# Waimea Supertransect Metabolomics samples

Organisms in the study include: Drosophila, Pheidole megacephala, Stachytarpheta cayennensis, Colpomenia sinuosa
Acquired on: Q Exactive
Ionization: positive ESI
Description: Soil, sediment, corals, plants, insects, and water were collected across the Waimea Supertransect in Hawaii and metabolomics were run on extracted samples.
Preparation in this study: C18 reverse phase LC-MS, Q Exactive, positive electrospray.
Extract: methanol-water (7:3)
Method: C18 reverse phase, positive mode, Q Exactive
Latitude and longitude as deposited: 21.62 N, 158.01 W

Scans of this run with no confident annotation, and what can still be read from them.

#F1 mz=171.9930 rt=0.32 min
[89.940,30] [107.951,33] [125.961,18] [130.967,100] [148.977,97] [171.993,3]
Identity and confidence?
Reads as inorganic or metal-containing ion. Estimated probability 0.80.

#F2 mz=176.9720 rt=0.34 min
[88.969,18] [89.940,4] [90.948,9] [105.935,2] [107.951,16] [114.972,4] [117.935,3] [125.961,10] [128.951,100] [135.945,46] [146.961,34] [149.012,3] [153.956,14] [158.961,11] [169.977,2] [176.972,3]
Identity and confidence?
Reads as inorganic or metal-containing ion. Estimated probability 0.80.

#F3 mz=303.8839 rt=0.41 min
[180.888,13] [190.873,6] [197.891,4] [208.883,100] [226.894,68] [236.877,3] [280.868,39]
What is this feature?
Reads as inorganic or metal-containing ion. Estimated probability 0.80.

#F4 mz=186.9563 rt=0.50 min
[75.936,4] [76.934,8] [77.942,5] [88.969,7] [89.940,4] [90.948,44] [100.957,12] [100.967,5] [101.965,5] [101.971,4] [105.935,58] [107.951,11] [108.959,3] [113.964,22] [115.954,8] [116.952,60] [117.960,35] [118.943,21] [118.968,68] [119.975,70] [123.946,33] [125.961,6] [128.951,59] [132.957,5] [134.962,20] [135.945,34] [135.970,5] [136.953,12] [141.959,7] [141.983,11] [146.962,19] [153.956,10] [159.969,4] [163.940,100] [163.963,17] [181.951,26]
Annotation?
Reads as inorganic or metal-containing ion. Estimated probability 0.80.

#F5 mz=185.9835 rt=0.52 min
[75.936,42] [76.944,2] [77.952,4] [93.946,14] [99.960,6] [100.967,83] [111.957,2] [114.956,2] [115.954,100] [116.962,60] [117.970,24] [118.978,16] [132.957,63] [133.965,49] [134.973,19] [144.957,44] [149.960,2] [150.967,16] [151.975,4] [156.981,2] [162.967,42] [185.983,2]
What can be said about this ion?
Reads as inorganic or metal-containing ion. Estimated probability 0.80.

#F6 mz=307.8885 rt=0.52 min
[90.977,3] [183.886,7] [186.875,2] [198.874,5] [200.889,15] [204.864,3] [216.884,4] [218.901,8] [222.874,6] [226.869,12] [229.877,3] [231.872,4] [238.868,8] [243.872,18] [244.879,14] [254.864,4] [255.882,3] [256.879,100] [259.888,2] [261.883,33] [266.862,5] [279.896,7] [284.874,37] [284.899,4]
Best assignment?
Reads as inorganic or metal-containing ion. Estimated probability 0.80.

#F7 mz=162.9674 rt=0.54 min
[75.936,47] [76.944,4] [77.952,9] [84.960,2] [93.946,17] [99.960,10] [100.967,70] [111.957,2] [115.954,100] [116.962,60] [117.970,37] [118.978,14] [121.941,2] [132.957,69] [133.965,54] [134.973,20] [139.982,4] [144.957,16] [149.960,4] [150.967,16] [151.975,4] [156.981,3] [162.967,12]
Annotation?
Reads as inorganic or metal-containing ion. Estimated probability 0.80.

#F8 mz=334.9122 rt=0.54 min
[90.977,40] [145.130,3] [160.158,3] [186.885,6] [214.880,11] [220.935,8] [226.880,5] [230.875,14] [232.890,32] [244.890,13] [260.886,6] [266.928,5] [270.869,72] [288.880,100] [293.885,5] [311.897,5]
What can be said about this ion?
Reads as inorganic or metal-containing ion. Estimated probability 0.80.

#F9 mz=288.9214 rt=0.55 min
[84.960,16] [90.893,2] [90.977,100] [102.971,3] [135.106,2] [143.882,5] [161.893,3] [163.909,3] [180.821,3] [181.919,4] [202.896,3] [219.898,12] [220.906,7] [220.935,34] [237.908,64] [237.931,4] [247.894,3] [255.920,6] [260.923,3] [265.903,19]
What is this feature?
Reads as inorganic or metal-containing ion. Estimated probability 0.80.

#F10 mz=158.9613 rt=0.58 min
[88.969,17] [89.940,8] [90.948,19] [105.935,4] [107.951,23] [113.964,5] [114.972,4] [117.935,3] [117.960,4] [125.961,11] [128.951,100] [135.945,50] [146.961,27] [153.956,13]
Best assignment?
Reads as inorganic or metal-containing ion. Estimated probability 0.80.

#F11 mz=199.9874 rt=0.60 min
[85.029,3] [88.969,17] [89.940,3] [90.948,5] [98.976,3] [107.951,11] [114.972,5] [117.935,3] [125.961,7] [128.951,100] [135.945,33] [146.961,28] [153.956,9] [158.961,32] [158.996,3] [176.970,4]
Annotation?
Reads as inorganic or metal-containing ion. Estimated probability 0.80.

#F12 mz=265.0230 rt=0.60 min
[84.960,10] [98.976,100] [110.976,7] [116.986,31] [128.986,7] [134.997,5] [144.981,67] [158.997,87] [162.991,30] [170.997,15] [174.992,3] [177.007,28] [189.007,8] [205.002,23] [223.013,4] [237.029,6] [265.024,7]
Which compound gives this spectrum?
Likely calcium adduct ion: CaC7H13O8+. Estimated probability 0.92.

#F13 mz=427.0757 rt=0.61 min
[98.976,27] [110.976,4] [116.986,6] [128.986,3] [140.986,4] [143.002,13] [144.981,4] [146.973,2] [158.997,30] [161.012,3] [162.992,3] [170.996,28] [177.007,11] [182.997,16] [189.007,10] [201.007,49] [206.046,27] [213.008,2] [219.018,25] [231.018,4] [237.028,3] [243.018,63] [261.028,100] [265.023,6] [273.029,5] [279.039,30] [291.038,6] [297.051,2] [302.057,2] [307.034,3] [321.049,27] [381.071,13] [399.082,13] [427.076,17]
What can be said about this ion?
Reads as metal adduct ion. Estimated probability 0.58.

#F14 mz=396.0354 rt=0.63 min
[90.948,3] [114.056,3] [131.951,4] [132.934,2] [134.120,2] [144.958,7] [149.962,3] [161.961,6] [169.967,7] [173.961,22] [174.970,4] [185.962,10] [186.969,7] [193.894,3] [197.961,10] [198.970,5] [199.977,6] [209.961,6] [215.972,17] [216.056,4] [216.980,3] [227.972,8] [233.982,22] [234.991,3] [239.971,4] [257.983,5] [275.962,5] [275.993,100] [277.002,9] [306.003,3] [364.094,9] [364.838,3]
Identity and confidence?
Reads as inorganic or metal-containing ion. Estimated probability 0.80.

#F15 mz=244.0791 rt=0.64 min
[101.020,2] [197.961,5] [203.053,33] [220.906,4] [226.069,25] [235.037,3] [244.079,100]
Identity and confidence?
C8H15NNaO6+; most likely C8H15NO6 as [M+Na]+. No structure assigned. Estimated probability 0.80.
Structure candidates for C8H15NO6 [M+Na]+, most likely first: N#CCC(O)C(O)C(O)C(O)C(O)CO (in silico): 0.14; not listed: 0.86
Peaks: m/z 203.053 C6H12NaO6+ (C2H3N lost); m/z 226.069 C8H13NNaO5+ (H2O lost); m/z 244.079 precursor

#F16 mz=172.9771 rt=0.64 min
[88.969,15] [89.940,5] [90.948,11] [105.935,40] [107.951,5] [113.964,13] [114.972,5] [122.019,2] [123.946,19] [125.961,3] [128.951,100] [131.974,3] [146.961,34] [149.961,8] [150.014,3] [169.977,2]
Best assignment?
Reads as inorganic or metal-containing ion. Estimated probability 0.80.
